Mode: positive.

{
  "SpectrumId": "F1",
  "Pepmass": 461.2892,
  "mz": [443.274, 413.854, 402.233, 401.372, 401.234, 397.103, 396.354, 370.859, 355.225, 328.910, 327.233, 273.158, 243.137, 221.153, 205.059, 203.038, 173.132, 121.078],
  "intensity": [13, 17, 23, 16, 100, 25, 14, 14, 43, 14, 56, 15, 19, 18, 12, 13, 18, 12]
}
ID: The ion is C27H41O6+. A better scan would help confirm this. RT 7.2 min.

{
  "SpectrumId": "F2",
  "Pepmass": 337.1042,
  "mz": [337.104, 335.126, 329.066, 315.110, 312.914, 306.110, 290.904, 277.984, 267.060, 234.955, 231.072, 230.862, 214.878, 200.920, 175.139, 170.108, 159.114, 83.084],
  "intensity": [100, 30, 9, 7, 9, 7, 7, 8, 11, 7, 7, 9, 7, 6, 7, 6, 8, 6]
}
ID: Ion formula probably C20H17O5+. A better scan would help confirm this. RT 7.0 min.

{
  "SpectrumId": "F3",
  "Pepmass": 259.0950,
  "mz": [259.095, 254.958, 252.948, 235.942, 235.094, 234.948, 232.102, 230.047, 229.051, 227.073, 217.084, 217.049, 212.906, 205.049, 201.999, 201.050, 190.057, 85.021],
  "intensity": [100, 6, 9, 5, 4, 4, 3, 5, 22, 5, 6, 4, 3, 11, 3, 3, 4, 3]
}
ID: The ion is C15H15O4+. A better scan would help confirm this. RT 7.4 min.

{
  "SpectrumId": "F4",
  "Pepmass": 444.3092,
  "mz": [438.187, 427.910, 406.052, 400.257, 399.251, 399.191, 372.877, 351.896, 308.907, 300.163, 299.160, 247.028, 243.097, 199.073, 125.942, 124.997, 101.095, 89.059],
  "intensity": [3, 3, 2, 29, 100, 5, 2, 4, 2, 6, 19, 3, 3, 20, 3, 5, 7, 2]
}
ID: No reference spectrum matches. Ranked ion formulas (unconfirmed): C27H42NO4+ (score 0.37, explains 53%). Neutral losses: C2H7N to 399.251. RT 7.5 min.

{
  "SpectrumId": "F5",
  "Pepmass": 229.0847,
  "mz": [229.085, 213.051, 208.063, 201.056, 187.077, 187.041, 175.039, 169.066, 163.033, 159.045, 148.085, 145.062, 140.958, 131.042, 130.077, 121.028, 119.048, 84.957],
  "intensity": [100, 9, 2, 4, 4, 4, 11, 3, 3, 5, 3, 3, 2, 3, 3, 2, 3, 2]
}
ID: Peaks explained: 175.039 C10H7O3+, 119.048 C8H7O+. Ion formula probably C14H13O3+. RT 7.4 min.

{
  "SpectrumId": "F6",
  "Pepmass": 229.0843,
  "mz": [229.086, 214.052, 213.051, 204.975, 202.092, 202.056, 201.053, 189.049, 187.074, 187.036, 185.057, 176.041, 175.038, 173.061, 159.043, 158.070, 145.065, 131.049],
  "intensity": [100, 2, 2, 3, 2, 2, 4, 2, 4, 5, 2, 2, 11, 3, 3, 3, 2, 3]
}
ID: Ion formula probably C14H13O3+. A better scan would help confirm this. RT 7.4 min.

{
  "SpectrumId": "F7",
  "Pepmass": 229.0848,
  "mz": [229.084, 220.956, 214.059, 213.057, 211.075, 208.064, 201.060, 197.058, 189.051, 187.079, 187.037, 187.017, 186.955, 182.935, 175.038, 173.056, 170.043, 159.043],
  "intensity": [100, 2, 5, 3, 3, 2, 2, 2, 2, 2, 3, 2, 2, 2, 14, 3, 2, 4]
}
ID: Assigned ions: 175.038 C10H7O3+, 159.043 C10H7O2+. The ion is C14H13O3+. RT 7.2 min.

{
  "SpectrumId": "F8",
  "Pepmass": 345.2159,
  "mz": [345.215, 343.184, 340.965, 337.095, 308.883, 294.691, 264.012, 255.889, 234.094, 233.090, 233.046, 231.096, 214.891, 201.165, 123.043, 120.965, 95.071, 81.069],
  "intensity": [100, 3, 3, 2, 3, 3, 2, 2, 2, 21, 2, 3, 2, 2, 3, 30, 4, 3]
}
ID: Fragments: 233.090 C8H19NaO4P+, 81.069 C6H9+. Ion formula probably C16H35NaO4P+. RT 7.7 min.

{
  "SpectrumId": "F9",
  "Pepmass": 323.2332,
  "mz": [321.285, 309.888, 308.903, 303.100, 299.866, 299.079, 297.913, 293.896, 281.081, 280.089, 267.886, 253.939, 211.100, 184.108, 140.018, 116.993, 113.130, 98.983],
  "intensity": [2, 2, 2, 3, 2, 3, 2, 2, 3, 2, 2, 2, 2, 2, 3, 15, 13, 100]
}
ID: Likely formula C16H35O4P ([M+H]+, ion C16H36O4P+). Likely class: Organic phosphoric acids and derivatives. A better scan would help confirm this. RT 7.7 min.
Structure candidates for C16H35O4P [M+H]+, most likely first: Bis(2-ethylhexyl) phosphate, CCCCC(CC)COP(=O)(O)OCC(CC)CCCC 0.27; something else 0.73

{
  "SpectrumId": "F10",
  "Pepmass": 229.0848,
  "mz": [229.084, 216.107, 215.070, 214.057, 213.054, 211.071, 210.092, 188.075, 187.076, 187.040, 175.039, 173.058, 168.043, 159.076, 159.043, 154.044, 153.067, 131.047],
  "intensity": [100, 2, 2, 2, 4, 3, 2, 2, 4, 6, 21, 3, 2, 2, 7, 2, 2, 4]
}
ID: The ion is C14H13O3+. A better scan would help confirm this. RT 7.2 min.

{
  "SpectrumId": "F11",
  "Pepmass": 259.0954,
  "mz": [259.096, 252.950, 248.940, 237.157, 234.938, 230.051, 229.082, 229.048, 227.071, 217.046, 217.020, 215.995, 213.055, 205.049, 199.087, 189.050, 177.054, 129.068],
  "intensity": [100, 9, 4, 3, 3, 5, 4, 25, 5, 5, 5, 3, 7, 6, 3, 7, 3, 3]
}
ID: The ion is C15H15O4+. RT 7.4 min.

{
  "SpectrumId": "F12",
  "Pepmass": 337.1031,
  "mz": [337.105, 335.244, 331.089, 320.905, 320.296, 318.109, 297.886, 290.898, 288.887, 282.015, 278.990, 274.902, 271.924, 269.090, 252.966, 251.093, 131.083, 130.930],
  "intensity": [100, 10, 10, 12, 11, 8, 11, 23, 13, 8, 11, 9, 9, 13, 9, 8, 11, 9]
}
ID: Ion formula probably C18H18NaO5+. This ion alone may not settle the call. RT 7.6 min.

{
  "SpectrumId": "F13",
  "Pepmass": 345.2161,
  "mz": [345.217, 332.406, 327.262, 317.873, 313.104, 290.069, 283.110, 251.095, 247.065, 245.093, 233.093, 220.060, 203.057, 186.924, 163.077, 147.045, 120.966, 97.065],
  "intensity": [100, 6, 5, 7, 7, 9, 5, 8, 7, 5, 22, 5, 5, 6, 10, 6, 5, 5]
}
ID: Ion formula probably C16H35NaO4P+. A better scan would help confirm this. RT 7.7 min.

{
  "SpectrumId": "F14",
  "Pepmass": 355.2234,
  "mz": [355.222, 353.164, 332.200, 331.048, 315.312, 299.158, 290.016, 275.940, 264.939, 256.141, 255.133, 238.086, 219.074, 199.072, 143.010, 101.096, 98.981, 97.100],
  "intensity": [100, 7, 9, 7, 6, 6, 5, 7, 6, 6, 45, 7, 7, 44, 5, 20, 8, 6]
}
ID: Fragment formulas: 299.158 C12H28O6P+, 255.133 C10H24O5P+, 199.072 C6H16O5P+, 143.010 C2H8O5P+, 101.096 C6H13O+, 97.100 C7H13+. Ion formula probably C16H36O6P+. RT 7.3 min.

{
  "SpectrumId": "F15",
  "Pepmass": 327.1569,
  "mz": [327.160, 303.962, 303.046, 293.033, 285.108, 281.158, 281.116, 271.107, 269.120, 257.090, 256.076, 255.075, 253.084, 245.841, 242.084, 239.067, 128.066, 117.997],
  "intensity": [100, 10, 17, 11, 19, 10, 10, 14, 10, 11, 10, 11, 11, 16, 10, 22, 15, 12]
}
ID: Ion formula probably C20H23O4+. A better scan would help confirm this. RT 7.1 min.

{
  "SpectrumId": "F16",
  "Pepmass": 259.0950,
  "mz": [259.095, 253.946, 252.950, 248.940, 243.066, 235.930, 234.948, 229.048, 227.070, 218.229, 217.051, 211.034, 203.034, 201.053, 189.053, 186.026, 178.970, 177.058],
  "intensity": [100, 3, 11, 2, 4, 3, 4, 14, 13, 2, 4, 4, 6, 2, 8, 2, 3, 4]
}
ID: Fragment formulas: 229.048 C13H9O4+, 227.070 C14H11O3+. Ion formula probably C15H15O4+. RT 7.4 min.

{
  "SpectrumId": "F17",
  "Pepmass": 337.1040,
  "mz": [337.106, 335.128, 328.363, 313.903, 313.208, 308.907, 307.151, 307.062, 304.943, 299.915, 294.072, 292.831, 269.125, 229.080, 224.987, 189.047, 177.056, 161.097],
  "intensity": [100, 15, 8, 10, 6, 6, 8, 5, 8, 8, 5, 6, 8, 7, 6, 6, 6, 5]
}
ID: Ion formula probably C20H17O5+. A better scan would help confirm this. RT 7.0 min.

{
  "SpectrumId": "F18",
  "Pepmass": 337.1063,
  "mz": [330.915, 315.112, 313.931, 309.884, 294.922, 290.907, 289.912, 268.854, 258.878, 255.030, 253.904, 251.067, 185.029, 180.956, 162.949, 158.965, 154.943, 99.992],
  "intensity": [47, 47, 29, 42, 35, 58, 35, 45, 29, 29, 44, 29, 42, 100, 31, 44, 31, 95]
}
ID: Ion formula probably C18H18NaO5+. This ion alone may not settle the call. RT 7.6 min.

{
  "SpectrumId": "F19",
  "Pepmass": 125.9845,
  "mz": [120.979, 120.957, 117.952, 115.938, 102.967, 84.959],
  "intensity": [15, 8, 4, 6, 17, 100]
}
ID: Probably not a sample metabolite as such: calcium adduct ion, CaC3H4NO2+. RT 7.5 min.

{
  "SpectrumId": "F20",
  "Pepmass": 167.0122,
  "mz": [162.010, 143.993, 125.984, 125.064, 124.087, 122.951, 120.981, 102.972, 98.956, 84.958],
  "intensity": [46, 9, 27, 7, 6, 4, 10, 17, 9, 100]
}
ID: Likely inorganic or metal-containing ion. RT 7.1 min.

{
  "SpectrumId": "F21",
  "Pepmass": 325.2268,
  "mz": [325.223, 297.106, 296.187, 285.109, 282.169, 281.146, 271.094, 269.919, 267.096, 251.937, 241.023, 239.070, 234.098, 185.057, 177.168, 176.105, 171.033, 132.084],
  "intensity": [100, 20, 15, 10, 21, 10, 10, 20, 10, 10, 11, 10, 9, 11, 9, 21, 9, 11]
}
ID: Ion formula probably C21H29N2O+. A better scan would help confirm this. RT 7.3 min.

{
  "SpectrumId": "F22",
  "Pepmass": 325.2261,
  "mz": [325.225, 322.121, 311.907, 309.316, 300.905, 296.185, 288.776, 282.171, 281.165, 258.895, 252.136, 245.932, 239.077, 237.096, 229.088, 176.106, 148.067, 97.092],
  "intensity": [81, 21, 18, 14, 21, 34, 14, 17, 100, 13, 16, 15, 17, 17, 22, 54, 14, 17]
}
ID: Assigned ions: 281.165 C18H21N2O+, 176.106 C11H14NO+. Ion formula probably C21H29N2O+. Some main peaks are unassigned, so the spectrum may be mixed. RT 7.2 min.

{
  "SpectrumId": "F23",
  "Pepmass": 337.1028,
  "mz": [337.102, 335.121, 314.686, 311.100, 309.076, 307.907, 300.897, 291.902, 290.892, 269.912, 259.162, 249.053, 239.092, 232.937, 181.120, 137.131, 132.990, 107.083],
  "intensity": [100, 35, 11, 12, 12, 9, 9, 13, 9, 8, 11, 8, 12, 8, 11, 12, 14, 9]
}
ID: Ion formula probably C18H18NaO5+. This ion alone may not settle the call. RT 7.0 min.

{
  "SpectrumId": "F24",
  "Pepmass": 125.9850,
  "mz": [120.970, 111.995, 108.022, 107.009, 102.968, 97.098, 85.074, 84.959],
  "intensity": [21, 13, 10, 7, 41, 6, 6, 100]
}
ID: Probably not a sample metabolite as such: calcium adduct ion, CaC3H4NO2+. A better scan would help confirm this. RT 7.5 min.

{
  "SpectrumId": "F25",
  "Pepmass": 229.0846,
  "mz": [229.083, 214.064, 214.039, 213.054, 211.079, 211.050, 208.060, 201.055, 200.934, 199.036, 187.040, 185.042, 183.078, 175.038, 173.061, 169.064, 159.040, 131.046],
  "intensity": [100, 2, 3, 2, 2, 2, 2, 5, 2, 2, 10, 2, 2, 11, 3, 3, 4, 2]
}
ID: Fragment formulas: 201.055 C12H9O3+, 175.038 C10H7O3+. Ion formula probably C14H13O3+. RT 7.4 min.

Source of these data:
Species: Citrus sinensis
Instrument: maXis 4G
Preparation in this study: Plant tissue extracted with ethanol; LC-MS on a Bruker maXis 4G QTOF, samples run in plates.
Hlb disease rating: 3.5
Genotype: rootstock: Cleopatra Mandarin
Strain: Temple
Material: Roots
Study: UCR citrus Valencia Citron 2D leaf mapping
